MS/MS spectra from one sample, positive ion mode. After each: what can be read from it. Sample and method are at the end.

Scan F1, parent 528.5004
(511.4729, 10%) <C32H63O4+ loss of NH3>
(329.2698, 10%) <C19H37O4+>
(311.2581, 21%)
(147.0659, 15%) <C6H11O4+>
(129.0552, 26%) <C6H9O3+>
(114.0666, 8%)
(111.0445, 21%) <C6H7O2+>
(102.1285, 10%)
(101.0604, 26%) <C5H9O2+>
(99.1177, 8%) <C7H15+>
(88.1128, 30%)
(85.1019, 32%) <C6H13+>
(71.0864, 55%) <C5H11+>
(59.0613, 100%)
(57.0708, 52%) <C4H9+>
What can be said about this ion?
Ion formula C32H66NO4+; adduct and structure open. Likely class: Fatty Acyls. (p = 0.95). RT 2.0 min.

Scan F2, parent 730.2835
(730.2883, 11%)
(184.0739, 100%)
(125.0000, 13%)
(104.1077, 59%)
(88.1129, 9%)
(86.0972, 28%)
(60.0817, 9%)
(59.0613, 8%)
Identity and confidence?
By mass alone: 104.1077 C5H14NO+, 88.1129 C5H14N+, 86.0972 C5H12N+, 60.0817 C3H10N+, 59.0613 C2H7N2+. No confident formula. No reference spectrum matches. RT 2.0 min.

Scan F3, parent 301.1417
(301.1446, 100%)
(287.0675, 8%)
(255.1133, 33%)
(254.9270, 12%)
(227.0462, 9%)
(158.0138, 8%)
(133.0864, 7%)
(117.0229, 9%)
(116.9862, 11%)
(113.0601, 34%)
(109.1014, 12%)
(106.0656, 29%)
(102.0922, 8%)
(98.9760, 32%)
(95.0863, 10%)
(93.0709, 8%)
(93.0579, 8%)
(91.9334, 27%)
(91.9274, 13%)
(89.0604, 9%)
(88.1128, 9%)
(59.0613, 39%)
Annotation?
By mass alone: 109.1014 C8H13+, 106.0656 C7H8N+, 95.0863 C7H11+, 93.0709 C7H9+, 89.0604 C4H9O2+, 88.1128 C5H14N+, 59.0613 C2H7N2+. No confident formula. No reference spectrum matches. RT 2.0 min.

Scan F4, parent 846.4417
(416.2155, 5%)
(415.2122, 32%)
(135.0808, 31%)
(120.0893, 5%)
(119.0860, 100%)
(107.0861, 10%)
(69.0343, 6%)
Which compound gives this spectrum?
By mass alone: 119.0860 C9H11+, 107.0861 C8H11+. No confident formula. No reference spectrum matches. RT 2.0 min.

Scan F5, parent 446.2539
(415.2122, 14%) <C24H31O6+ loss of CH5N>
(281.1390, 4%) <C15H21O5+>
(149.0236, 25%) <C8H5O3+>
(135.0807, 28%) <C9H11O+>
(120.0893, 6%)
(119.0860, 100%) <C9H11+>
(119.0497, 10%) <C8H7O+>
(107.0861, 11%) <C8H11+>
(88.1128, 4%)
(69.0343, 7%) <C4H5O+>
(59.0612, 8%)
Which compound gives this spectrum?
C25H36NO6+; most likely C25H32O6 as [M+NH4]+. No structure assigned. A better scan would help confirm this. (p = 0.84). RT 2.0 min.
Ranked candidates for C25H32O6 [M+NH4]+: Cc1ccc(C2OC(C(O)CO)C3OC(c4ccc(C)c(C)c4)OC(C)C3O2)cc1C: 12%; Cc1ccc(C2OC3COC(c4ccc(C(C)C)cc4)OC3C(C(O)CO)O2)cc1C: 8%; Cc1ccc(C2OCC3OC(c4ccc(C(C)C)cc4)OC(C(O)CO)C3O2)cc1C: 5%; none of these: 75%

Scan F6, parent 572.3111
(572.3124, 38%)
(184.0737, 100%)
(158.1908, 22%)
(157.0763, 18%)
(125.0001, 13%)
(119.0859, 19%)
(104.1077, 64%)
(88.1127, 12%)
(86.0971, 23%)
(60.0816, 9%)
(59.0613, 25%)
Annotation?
By mass alone: 158.1908 C10H24N+, 119.0859 C9H11+, 104.1077 C5H14NO+, 88.1127 C5H14N+, 86.0971 C5H12N+, 60.0816 C3H10N+, 59.0613 C2H7N2+. Candidate ion formulas, none certain: C34H42N3O5+, score 0.20. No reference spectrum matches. RT 2.1 min.

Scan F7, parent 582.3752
(550.3505, 13%) <C27H53NO8P+ loss of CH4O>
(519.3268, 5%)
(518.3259, 26%) <C26H49NO7P+ loss of C2H8O2>
(432.3680, 5%) <C24H50NO5+>
(388.3430, 4%) <C22H46NO4+>
(184.0738, 100%)
(125.0004, 11%) <C2H6O4P+>
(104.1076, 57%) <C5H14NO+>
(102.1281, 17%) <C6H16N+>
(91.9301, 7%)
(88.1128, 9%) <C5H14N+>
(86.0973, 25%) <C5H12N+>
(60.0817, 9%) <C3H10N+>
(59.0613, 26%)
What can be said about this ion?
Tentatively the lipid PC 20:0;O (C28H56NO9P, [M+H]+). (p = 0.68). RT 2.1 min.

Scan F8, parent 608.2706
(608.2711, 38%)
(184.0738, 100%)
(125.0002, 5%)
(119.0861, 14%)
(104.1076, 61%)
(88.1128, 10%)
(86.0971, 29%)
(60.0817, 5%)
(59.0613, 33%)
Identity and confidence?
By mass alone: 119.0861 C9H11+, 104.1076 C5H14NO+, 88.1128 C5H14N+, 86.0971 C5H12N+, 59.0613 C2H7N2+. No confident formula. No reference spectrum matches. RT 2.1 min.

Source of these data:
Organism or sample type: Homo sapiens
MS platform: Q-Exactive
Preparation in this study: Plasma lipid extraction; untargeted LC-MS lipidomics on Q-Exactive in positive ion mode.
Method: positive mode LC-MS, Q-Exactive
Material: plasma
Clinical group: normal control
Study: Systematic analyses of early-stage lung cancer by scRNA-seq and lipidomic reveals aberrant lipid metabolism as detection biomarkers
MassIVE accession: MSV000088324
